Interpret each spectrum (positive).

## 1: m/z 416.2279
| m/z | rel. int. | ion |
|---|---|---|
| 123.117 | 29 | C9H15+ |
| 145.048 | 40 |  |
| 159.066 | 22 | C7H11O4+ |
| 202.107 | 100 | C9H16NO4+ |
| 203.111 | 13 |  |
| 216.123 | 59 | C10H18NO4+ |
| 217.124 | 9 |  |
| 228.121 | 11 |  |
| 414.189 | 13 |  |
| 416.225 | 26 | C20H34NO8+ (precursor) |
Annotation?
Likely formula C20H33NO8 ([M+H]+, ion C20H34NO8+). A better scan would help confirm this. Retention time: 3.4 min.
Structure candidates for C20H33NO8 [M+H]+, most likely first: COC(=O)CCC(=O)OC1CC(C)(C)N(CCOC(=O)CCC(=O)O)C(C)(C)C1 (in silico): 0.17; something else: 0.83

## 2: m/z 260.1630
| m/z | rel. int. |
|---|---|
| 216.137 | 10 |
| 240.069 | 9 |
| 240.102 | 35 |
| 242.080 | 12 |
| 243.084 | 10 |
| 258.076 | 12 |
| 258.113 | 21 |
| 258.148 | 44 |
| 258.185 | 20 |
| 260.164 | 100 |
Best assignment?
No confident formula. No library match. Retention time: 3.4 min.

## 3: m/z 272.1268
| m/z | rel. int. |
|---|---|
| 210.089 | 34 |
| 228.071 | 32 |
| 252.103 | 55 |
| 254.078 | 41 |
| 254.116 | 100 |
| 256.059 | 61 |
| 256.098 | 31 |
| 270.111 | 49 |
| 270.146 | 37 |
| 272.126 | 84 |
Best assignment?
Losses from the precursor: H2O to 254.116. No confident formula. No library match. Retention time: 3.4 min.

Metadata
Source given for the study: food metagenome
MS platform: maXis
Preparation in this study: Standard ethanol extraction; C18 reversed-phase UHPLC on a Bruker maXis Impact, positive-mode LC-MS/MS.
Sample metadata: extract: ethanol; material: black soil amendment; method: C18 RP-UHPLC, positive mode, maXis Impact
Project: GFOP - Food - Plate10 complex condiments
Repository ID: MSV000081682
